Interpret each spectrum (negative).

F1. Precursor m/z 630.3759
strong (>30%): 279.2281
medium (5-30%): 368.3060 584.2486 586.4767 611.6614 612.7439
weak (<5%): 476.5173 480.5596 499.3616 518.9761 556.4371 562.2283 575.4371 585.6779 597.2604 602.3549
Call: Candidate ion formulas, none certain: C34H52N3O8- 0.09. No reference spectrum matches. Retention time: 5708 s. CE 35.

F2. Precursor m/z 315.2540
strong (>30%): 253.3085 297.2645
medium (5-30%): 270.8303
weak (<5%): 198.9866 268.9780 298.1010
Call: Best ion formula, uncertain: C18H35O4-. Much of the strong signal is not assigned to this ion. Retention time: 5713 s. CE 35.

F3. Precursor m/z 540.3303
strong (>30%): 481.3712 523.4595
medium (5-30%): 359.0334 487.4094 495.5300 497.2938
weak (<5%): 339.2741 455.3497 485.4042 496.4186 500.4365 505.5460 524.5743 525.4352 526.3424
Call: Best ion formula, uncertain: C25H51NO9P-. Much of the strong signal is not assigned to this ion. Retention time: 5727 s. CE 35.

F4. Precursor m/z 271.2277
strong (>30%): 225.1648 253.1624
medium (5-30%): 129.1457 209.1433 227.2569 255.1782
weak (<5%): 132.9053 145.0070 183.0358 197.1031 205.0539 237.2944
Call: Best ion formula, uncertain: C16H31O3-. Much of the strong signal is not assigned to this ion. Retention time: 5731 s. CE 35.

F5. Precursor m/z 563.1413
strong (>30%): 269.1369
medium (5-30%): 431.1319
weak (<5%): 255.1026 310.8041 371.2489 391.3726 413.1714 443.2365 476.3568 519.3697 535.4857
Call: Best ion formula, uncertain: C26H27O14-. This scan alone may not settle the call. The spectrum may be mixed. Retention time: 5740 s. CE 35.

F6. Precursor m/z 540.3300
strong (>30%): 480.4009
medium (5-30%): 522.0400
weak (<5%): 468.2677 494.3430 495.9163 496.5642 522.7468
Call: Best ion formula, uncertain: C25H51NO9P-. Much of the strong signal is not assigned to this ion. Retention time: 5750 s. CE 35.

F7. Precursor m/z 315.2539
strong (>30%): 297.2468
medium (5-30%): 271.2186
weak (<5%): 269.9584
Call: Best ion formula, uncertain: C18H35O4-. This scan alone may not settle the call. Retention time: 5764 s. CE 35.

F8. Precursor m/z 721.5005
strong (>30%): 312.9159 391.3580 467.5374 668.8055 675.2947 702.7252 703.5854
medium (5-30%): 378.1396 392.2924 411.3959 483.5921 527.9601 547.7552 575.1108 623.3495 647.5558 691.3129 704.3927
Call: Best ion formula, uncertain: C38H74O10P-. This scan alone may not settle the call. Much of the strong signal is not assigned to this ion. Retention time: 5767 s. CE 35.

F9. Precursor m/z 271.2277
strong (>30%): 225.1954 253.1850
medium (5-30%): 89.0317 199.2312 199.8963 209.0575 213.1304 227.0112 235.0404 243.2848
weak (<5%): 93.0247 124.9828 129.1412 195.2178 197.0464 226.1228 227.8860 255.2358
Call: Best ion formula, uncertain: C16H31O3-. Much of the strong signal is not assigned to this ion. Retention time: 5769 s. CE 35.

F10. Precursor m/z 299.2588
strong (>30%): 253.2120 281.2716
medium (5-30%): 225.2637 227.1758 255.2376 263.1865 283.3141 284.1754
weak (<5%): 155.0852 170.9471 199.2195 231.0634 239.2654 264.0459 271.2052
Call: Best ion formula, uncertain: C18H35O3-. Much of the strong signal is not assigned to this ion. Retention time: 5774 s. CE 35.

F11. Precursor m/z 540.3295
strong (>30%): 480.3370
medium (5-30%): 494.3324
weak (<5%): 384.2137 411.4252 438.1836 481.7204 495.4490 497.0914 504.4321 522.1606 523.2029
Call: Best ion formula, uncertain: C25H51NO9P-. This scan alone may not settle the call. Much of the strong signal is not assigned to this ion. Retention time: 5785 s. CE 35.

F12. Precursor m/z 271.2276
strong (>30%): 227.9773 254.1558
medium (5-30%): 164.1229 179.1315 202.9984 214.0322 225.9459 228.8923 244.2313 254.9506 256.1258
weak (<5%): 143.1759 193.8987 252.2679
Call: Best ion formula, uncertain: C16H31O3-. This scan alone may not settle the call. Much of the strong signal is not assigned to this ion. Retention time: 5789 s. CE 35.

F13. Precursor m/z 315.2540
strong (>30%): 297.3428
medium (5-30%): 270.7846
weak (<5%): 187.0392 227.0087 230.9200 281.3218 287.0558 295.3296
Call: Best ion formula, uncertain: C18H35O4-. Much of the strong signal is not assigned to this ion. Retention time: 5795 s. CE 35.

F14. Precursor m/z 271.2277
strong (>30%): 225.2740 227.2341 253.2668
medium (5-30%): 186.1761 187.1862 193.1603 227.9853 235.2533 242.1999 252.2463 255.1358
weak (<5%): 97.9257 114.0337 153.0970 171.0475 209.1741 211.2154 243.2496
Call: Best ion formula, uncertain: C16H31O3-. Much of the strong signal is not assigned to this ion. Retention time: 5800 s. CE 35.

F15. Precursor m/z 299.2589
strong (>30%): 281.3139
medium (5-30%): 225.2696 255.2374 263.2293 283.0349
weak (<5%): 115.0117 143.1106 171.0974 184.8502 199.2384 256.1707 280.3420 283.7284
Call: Best ion formula, uncertain: C18H35O3-. Much of the strong signal is not assigned to this ion. Retention time: 5809 s. CE 35.

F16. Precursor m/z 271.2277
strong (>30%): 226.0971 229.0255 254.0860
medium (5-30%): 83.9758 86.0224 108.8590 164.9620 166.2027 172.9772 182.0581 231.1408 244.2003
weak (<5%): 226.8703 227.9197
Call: Best ion formula, uncertain: C16H31O3-. Much of the strong signal is not assigned to this ion. Retention time: 5823 s. CE 35.

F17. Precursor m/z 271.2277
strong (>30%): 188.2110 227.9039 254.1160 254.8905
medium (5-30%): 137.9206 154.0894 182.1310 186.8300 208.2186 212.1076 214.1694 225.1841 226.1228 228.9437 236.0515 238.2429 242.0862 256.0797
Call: Best ion formula, uncertain: C16H31O3-. Much of the strong signal is not assigned to this ion. Retention time: 5825 s. CE 35.

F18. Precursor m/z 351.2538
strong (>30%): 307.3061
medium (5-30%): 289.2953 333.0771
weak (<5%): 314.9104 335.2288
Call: Best ion formula, uncertain: C21H35O4-. Much of the strong signal is not assigned to this ion. Retention time: 5832 s. CE 35.

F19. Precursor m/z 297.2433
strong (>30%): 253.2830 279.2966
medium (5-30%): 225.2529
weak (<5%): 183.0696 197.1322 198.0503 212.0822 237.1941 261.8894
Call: Best ion formula, uncertain: C18H33O3-. This scan alone may not settle the call. Much of the strong signal is not assigned to this ion. Retention time: 5833 s. CE 35.

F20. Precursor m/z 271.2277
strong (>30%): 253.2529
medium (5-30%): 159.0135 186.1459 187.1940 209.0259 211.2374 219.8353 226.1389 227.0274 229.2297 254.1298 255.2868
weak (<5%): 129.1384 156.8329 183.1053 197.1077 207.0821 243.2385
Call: Best ion formula, uncertain: C16H31O3-. Much of the strong signal is not assigned to this ion. Retention time: 5837 s. CE 35.

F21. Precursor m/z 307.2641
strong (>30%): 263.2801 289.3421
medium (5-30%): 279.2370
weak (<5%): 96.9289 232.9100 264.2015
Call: Best ion formula, uncertain: C20H35O2-. This scan alone may not settle the call. Much of the strong signal is not assigned to this ion. Retention time: 5838 s. CE 35.

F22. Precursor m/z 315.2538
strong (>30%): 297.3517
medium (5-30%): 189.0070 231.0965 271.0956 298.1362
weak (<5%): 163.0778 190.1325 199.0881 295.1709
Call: Best ion formula, uncertain: C18H35O4-. Much of the strong signal is not assigned to this ion. Retention time: 5841 s. CE 35.

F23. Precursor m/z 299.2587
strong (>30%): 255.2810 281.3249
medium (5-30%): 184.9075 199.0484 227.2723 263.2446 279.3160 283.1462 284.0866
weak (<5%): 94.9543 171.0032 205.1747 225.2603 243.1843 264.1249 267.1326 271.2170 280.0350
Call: Best ion formula, uncertain: C18H35O3-. Much of the strong signal is not assigned to this ion. Retention time: 5843 s. CE 35.

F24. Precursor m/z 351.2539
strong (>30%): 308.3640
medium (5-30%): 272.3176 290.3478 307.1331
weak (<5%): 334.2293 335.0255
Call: Best ion formula, uncertain: C21H35O4-. This scan alone may not settle the call. Much of the strong signal is not assigned to this ion. Retention time: 5843 s. CE 35.

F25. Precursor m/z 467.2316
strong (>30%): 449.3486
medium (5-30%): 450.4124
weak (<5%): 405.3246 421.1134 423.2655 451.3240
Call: Best ion formula, uncertain: C21H39O9S-. Much of the strong signal is not assigned to this ion. Retention time: 5849 s. CE 35.

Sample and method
Listed for the study as a whole: Petroselinum crispum, blank sample
Mass spectrometer: LTQ-FT (Thermo Fisher Scientific)
This injection: tissue: root; cultivar: Paramount; organism: Petroselinum crispum; treatment: cultivation shelf grown
Data set: LC-MS analysis of parsley
Repository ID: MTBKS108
